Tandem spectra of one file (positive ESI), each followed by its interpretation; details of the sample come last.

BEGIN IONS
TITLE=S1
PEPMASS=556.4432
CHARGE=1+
57.0168 5
88.1157 6
89.0598 77 C4H9O2+
91.0818 5
133.0860 100 C6H13O3+
177.1123 28 C8H17O4+
185.8781 6
208.8332 6
371.2280 53 C16H35O9+
535.6362 7
END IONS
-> Likely Octaethylene glycol monododecyl ether, CCCCCCCCCCCCOCCOCCOCCOCCOCCOCCOCCOCCO or a close isomer (C28H58O9, [M+NH4]+).
Structure candidates for C28H58O9 [M+NH4]+, most likely first: Octaethylene glycol monododecyl ether, CCCCCCCCCCCCOCCOCCOCCOCCOCCOCCOCCOCCO (0.75); not listed (0.25)

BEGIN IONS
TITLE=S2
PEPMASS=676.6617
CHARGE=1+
60.0447 10 C2H6NO+
119.9610 8
264.2689 17 C18H34N+
280.3000 15 C19H38N+
292.3005 100 C20H38N+
310.3106 14 C20H40NO+
338.8069 11
524.3242 9
658.6468 17
END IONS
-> Tentatively the lipid Cer 44:2;O2 (C44H85NO3, [M+H]+).

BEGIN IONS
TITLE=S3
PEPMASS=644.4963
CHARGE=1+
58.8917 8
59.0495 9 C3H7O+
59.9844 7
66.0042 8
71.9859 7
89.0598 75 C4H9O2+
133.0859 100 C6H13O3+
177.1124 53 C8H17O4+
204.0801 10
262.2537 18 C18H32N+
459.2851 19
END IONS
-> C32H70NO11+; most likely C32H66O11 as [M+NH4]+. No structure assigned. Likely class: Organooxygen compounds.
Structure candidates for C32H66O11 [M+NH4]+, most likely first: CCCCCCCCCCCCOCCOCCOCCOCCOCCOCCOCCOCCOCCOCCO (0.37); CC(C)CC(C)CC(CC(C)C)OCCOCCOCCOCCOCCOCCOCCOCCOCCOCCO (0.06); CCCCCCCCCCC(C)OCCOCCOCCOCCOCCOCCOCCOCCOCCOCCO (in silico) (0.04); not listed (0.53)

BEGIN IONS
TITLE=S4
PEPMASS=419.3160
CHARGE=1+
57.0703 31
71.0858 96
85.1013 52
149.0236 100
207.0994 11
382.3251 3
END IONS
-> Ranked ion formulas (unconfirmed): C26H43O4+, score 0.88. Under C26H43O4+: fragments: 149.0236 C8H5O3+, 85.1013 C6H13+, 71.0858 C5H11+, 57.0703 C4H9+. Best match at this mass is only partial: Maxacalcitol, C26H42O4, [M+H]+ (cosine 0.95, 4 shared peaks).

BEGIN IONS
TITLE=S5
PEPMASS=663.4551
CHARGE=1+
51.0173 3
410.9606 4
422.4477 4
439.2031 15 C26H32O4P+
495.2672 98 C30H40O4P+
541.1154 5
551.3300 100 C34H48O4P+
607.3929 49 C38H56O4P+ (loss of C4H8)
663.4525 6 precursor
END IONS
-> [M+H]+ of C42H63O4P, probably Tris(2,4-di-tert-butylphenyl)phosphate, CC(C)(C)c1ccc(OP(=O)(Oc2ccc(C(C)(C)C)cc2C(C)(C)C)Oc2ccc(C(C)(C)C)cc2C(C)(C)C)c(C(C)(C)C)c1. Likely class: Organic phosphoric acids and derivatives.
Structure candidates for C42H63O4P [M+H]+, most likely first: Tris(2,4-di-tert-butylphenyl)phosphate, CC(C)(C)c1ccc(OP(=O)(Oc2ccc(C(C)(C)C)cc2C(C)(C)C)Oc2ccc(C(C)(C)C)cc2C(C)(C)C)c(C(C)(C)C)c1 (0.80); tris(3,5-ditert-butylphenyl) phosphate, CC(C)(C)c1cc(OP(=O)(Oc2cc(C(C)(C)C)cc(C(C)(C)C)c2)Oc2cc(C(C)(C)C)cc(C(C)(C)C)c2)cc(C(C)(C)C)c1 (0.04); not listed (0.16)

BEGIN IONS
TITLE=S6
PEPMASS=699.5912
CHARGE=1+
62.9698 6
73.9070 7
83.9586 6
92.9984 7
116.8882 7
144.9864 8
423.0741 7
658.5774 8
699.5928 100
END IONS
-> Likely inorganic or metal-containing ion.

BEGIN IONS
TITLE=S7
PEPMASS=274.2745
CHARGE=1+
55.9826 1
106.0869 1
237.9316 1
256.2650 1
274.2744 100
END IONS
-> Composition C16H36NO2+; not identified further.

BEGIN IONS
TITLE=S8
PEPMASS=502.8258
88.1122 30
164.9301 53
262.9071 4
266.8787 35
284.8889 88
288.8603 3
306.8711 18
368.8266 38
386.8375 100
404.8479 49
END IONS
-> Likely inorganic or metal-containing ion.

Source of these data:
Sample origin: Homo sapiens
Mass spectrometer: Thermo Q Exactive Orbitrap
Strain: 22Rv1
Genotype: wild type control
Material: prostate cancer cells
Extract: butanol-methanol 1:1
Sample metadata: condition: 22rv1_CTL; chromatography: Reversed phase; Acquity CSH C18 (100 x 2.1mm, 1.7um)
Study: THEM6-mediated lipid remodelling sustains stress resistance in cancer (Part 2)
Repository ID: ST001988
